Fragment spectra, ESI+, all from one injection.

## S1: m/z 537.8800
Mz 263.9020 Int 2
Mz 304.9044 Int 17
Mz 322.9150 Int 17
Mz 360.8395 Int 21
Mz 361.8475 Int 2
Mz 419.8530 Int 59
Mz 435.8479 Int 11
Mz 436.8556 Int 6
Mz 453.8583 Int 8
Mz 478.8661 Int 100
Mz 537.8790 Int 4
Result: Reads as inorganic or metal-containing ion. Retention 10.8 min.

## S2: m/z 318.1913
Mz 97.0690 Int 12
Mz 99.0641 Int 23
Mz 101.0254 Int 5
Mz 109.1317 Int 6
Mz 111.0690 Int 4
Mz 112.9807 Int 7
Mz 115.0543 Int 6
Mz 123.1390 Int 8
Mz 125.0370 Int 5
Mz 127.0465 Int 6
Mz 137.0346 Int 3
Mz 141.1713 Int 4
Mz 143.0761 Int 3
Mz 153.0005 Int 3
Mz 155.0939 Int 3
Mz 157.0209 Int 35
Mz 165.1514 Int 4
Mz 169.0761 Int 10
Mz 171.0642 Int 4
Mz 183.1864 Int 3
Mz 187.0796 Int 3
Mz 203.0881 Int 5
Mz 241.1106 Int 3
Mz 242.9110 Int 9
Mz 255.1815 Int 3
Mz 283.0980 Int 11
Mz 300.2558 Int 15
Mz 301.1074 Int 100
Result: The ion is C15H28NO6+. A better scan would help confirm this. Some main peaks are unassigned, so the spectrum may be mixed. Retention 10.6 min.

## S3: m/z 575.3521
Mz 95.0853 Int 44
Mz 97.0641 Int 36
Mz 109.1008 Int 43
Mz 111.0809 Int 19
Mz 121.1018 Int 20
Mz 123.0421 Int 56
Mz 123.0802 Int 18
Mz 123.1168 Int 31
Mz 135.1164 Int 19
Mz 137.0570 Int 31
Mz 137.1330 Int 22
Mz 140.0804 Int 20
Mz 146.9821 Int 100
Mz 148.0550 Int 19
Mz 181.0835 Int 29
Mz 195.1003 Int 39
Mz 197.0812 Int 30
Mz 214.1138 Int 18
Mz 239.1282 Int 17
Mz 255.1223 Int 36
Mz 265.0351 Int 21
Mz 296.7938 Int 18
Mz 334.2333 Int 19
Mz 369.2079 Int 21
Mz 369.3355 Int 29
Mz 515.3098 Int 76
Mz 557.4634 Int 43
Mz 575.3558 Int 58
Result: Small ions: 137.1330 C10H17+, 135.1164 C10H15+, 123.1168 C9H15+, 121.1018 C9H13+, 111.0809 C7H11O+, 109.1008 C8H13+, 95.0853 C7H11+. Retention 10.7 min.

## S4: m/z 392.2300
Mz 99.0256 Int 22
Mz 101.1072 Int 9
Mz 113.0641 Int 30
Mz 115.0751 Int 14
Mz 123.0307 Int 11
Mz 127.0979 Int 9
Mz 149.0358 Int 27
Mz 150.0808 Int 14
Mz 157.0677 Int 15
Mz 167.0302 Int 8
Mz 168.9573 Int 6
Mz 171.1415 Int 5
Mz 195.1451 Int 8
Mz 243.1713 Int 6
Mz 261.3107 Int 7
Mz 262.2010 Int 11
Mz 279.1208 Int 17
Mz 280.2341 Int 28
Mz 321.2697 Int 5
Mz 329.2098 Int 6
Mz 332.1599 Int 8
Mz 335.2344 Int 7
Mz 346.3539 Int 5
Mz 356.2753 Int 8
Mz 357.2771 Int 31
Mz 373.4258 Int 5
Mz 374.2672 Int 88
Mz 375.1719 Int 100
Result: Small ions: 127.0979 C5H11N4+, 101.1072 C5H13N2+. Retention 10.7 min.

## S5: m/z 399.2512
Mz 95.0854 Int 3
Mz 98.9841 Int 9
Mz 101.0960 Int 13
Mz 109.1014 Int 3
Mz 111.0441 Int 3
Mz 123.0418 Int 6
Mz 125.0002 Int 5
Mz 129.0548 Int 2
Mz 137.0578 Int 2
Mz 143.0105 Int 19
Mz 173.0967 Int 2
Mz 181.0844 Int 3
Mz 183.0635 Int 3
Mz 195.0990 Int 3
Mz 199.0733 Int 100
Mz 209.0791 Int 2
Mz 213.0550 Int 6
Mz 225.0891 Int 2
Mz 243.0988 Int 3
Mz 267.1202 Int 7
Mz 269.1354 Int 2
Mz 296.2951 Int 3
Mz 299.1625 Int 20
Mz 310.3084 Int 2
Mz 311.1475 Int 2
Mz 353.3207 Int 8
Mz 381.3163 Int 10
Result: [M+H]+ of C18H39O7P, probably Tri(butoxyethyl)phosphate, CCCCOCCOP(=O)(OCCOCCCC)OCCOCCCC. Retention 10.6 min.
Structure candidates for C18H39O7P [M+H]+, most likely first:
- Tri(butoxyethyl)phosphate, CCCCOCCOP(=O)(OCCOCCCC)OCCOCCCC (89%)
- something else (11%)
Annotated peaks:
- 299.1625 C12H28O6P+ from *OP(=O)(OCCOCCCC)OCCOCCCC
- 199.0733 C6H16O5P+
- 143.0105 C2H8O5P+
- 125.0002 C2H6O4P+
- 101.0960 C6H13O+ from *CCOCCCC
- 98.9841 H4O4P+

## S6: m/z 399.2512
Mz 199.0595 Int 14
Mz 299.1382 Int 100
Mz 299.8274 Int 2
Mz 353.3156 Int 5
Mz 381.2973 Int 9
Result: The ion is C18H40O7P+. A better scan would help confirm this. Some main peaks are unassigned, so the spectrum may be mixed. Retention 10.6 min.

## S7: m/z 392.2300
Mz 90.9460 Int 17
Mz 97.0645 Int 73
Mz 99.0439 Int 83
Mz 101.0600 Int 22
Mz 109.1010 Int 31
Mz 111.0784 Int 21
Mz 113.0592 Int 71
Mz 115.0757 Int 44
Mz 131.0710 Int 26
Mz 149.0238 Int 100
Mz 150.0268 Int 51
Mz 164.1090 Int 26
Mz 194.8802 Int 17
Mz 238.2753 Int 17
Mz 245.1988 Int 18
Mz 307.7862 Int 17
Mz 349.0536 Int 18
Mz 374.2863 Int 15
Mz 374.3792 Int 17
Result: Small ions: 131.0710 C6H11O3+, 115.0757 C6H11O2+, 109.1010 C8H13+, 101.0600 C5H9O2+, 99.0439 C5H7O2+. Retention 10.7 min.

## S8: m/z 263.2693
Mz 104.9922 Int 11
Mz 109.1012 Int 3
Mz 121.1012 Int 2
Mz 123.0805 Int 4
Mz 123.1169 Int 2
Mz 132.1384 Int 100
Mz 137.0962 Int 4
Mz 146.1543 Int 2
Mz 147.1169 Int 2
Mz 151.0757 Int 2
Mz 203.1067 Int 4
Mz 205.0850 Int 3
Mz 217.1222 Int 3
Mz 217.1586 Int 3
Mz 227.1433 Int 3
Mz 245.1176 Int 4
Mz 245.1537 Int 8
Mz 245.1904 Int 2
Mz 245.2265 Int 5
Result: Ion formula probably C14H35N2O2+. Retention 10.7 min.
Annotated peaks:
- 132.1384 C7H18NO+

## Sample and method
Sample origin: Homo sapiens
Mass spectrometer: LTQ Velos ETD
Sample metadata: material: blood plasma; clinical group: undiagnosed disease network participant (proband or relative); method: LC-MS/MS lipidomics, positive mode
Project: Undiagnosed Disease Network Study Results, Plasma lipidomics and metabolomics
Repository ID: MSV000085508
